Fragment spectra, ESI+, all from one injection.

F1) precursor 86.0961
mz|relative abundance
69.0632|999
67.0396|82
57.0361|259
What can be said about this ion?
The ion is C5H12N+. This scan alone may not settle the call. Much of the strong signal is not assigned to this ion. RT = 5.0 min

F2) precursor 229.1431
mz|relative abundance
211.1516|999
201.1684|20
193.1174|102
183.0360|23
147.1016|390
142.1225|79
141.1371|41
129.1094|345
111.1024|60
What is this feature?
The ion is C12H21O4+. This scan alone may not settle the call. Much of the strong signal is not assigned to this ion. RT = 5.0 min

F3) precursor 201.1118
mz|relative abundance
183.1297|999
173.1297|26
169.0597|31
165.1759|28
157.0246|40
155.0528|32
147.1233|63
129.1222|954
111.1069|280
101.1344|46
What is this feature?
Tentative composition C10H17O4+. This scan alone may not settle the call. Much of the strong signal is not assigned to this ion. RT = 5.0 min

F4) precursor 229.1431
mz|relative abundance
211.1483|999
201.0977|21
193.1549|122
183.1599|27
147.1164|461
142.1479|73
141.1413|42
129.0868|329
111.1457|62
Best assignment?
Tentative composition C12H21O4+. This scan alone may not settle the call. Much of the strong signal is not assigned to this ion. RT = 5.0 min

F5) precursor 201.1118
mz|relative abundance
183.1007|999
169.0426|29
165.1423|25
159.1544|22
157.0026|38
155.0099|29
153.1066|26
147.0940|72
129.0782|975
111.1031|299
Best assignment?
Tentative composition C10H17O4+. This scan alone may not settle the call. Much of the strong signal is not assigned to this ion. RT = 5.0 min

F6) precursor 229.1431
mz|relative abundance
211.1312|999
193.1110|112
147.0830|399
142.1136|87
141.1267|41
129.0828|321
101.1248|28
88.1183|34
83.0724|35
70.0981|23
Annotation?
Tentative composition C12H21O4+. This scan alone may not settle the call. RT = 5.1 min.
Peak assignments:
- 141.1267 = C9H17O+ (loss of C3H4O3)
- 211.1312 = C12H19O3+ (loss of H2O)

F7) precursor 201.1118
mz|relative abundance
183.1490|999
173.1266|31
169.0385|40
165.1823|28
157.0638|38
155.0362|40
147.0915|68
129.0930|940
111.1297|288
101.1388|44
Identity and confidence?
Tentative composition C10H17O4+. This scan alone may not settle the call. Much of the strong signal is not assigned to this ion. RT = 5.1 min

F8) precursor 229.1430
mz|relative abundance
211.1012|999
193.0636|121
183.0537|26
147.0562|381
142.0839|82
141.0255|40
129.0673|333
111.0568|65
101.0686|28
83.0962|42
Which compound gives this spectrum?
The ion is C12H21O4+. This scan alone may not settle the call. Much of the strong signal is not assigned to this ion. RT = 5.1 min

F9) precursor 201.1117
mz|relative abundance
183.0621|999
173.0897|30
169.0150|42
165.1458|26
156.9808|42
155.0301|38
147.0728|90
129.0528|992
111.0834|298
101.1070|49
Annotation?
Tentative composition C10H17O4+. This scan alone may not settle the call. Much of the strong signal is not assigned to this ion. RT = 5.1 min

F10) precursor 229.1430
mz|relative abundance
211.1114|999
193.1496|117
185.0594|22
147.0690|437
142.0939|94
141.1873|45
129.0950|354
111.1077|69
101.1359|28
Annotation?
Tentative composition C12H21O4+. This scan alone may not settle the call. Much of the strong signal is not assigned to this ion. RT = 5.1 min

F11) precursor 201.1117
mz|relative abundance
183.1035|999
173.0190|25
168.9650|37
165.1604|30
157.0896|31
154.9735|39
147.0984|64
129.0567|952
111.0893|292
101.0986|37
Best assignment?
Tentative composition C10H17O4+. This scan alone may not settle the call. Much of the strong signal is not assigned to this ion. RT = 5.1 min

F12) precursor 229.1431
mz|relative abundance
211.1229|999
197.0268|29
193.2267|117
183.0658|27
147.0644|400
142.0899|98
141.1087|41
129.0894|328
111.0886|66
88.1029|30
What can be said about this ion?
The ion is C12H21O4+. This scan alone may not settle the call. Much of the strong signal is not assigned to this ion. RT = 5.1 min

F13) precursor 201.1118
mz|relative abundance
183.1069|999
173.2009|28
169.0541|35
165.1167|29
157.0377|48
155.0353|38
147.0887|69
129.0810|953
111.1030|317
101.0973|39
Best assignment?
Tentative composition C10H17O4+. This scan alone may not settle the call. Much of the strong signal is not assigned to this ion. RT = 5.1 min

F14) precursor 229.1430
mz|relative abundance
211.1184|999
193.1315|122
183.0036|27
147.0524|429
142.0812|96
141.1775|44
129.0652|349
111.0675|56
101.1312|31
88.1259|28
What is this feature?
Tentative composition C12H21O4+. This scan alone may not settle the call. Much of the strong signal is not assigned to this ion. RT = 5.1 min

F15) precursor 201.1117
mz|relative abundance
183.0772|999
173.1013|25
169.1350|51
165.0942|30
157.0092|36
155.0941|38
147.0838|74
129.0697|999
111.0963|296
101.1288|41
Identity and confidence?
Tentative composition C10H17O4+. This scan alone may not settle the call. Much of the strong signal is not assigned to this ion. RT = 5.1 min

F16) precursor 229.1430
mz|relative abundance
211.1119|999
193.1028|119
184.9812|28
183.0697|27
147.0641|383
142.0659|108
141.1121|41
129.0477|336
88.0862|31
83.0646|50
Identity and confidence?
The ion is C12H21O4+. This scan alone may not settle the call. Much of the strong signal is not assigned to this ion. RT = 5.1 min

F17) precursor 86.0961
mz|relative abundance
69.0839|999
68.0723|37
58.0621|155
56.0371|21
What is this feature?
The ion is C5H12N+. This scan alone may not settle the call. Much of the strong signal is not assigned to this ion. RT = 5.1 min

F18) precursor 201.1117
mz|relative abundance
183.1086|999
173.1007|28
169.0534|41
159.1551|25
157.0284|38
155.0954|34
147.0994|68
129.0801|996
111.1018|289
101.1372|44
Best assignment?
Tentative composition C10H17O4+. This scan alone may not settle the call. Much of the strong signal is not assigned to this ion. RT = 5.1 min

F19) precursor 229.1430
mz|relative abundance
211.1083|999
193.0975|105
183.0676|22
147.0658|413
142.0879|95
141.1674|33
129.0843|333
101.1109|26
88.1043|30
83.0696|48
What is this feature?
The ion is C12H21O4+. This scan alone may not settle the call. Much of the strong signal is not assigned to this ion. RT = 5.2 min

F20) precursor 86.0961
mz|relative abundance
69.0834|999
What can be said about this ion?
The ion is C5H12N+. This scan alone may not settle the call. Much of the strong signal is not assigned to this ion. RT = 5.2 min

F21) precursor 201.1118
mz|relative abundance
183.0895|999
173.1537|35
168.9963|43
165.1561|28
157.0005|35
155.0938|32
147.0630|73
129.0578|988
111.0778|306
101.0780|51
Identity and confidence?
Tentative composition C10H17O4+. This scan alone may not settle the call. Much of the strong signal is not assigned to this ion. RT = 5.2 min

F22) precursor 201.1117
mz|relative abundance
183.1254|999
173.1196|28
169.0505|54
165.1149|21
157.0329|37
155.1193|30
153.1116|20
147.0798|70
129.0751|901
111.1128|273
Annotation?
Tentative composition C10H17O4+. This scan alone may not settle the call. Much of the strong signal is not assigned to this ion. RT = 5.2 min

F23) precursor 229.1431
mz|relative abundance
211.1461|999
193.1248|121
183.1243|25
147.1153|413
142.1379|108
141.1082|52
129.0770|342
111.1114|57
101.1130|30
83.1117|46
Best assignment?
The ion is C12H21O4+. This scan alone may not settle the call. Much of the strong signal is not assigned to this ion. RT = 5.2 min

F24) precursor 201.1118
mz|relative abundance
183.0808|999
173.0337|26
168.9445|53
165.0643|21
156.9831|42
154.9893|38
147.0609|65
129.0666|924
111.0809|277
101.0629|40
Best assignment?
Tentative composition C10H17O4+. This scan alone may not settle the call. Much of the strong signal is not assigned to this ion. RT = 5.2 min

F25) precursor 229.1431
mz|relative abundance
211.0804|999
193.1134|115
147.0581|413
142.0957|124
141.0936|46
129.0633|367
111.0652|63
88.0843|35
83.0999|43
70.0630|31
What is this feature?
Tentative composition C12H21O4+. This scan alone may not settle the call. Much of the strong signal is not assigned to this ion. RT = 5.2 min

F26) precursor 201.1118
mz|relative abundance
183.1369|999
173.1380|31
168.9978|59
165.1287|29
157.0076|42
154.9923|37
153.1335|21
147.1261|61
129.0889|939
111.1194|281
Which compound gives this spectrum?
Tentative composition C10H17O4+. This scan alone may not settle the call. Much of the strong signal is not assigned to this ion. RT = 5.2 min

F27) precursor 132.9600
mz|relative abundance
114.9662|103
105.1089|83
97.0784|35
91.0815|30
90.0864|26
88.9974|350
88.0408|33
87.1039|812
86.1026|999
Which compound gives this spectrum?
Likely inorganic or metal-containing ion. This scan alone may not settle the call. RT = 5.2 min

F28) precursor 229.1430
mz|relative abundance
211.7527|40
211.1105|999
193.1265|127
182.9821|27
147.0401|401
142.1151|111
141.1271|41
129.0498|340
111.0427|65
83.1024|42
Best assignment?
Tentative composition C12H21O4+. This scan alone may not settle the call. Much of the strong signal is not assigned to this ion. RT = 5.2 min

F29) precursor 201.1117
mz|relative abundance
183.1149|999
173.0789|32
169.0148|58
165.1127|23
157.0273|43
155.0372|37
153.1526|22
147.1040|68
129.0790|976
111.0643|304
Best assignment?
Tentative composition C10H17O4+. This scan alone may not settle the call. Much of the strong signal is not assigned to this ion. RT = 5.2 min

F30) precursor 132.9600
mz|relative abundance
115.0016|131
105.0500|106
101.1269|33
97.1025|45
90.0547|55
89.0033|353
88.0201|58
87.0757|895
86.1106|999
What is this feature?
Likely inorganic or metal-containing ion. This scan alone may not settle the call. RT = 5.2 min

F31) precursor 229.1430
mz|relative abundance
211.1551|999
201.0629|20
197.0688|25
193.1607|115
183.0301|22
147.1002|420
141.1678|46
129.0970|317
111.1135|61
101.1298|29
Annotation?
Tentative composition C12H21O4+. This scan alone may not settle the call. Much of the strong signal is not assigned to this ion. RT = 5.2 min

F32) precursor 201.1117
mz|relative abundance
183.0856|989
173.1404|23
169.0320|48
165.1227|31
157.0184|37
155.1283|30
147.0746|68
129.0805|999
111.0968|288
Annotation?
Tentative composition C10H17O4+. This scan alone may not settle the call. Much of the strong signal is not assigned to this ion. RT = 5.2 min

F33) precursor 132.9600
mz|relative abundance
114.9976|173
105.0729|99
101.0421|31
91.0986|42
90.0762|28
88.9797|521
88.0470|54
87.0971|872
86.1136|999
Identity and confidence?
Likely inorganic or metal-containing ion. This scan alone may not settle the call. RT = 5.3 min

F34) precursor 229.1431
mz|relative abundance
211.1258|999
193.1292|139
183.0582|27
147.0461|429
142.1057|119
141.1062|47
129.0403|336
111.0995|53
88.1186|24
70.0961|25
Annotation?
Tentative composition C12H21O4+. This scan alone may not settle the call. Much of the strong signal is not assigned to this ion. RT = 5.3 min

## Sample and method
Organism: Homo sapiens
MS platform: LTQ Orbitrap Velos (Thermo Scientific)
Material: maternal plasma
Data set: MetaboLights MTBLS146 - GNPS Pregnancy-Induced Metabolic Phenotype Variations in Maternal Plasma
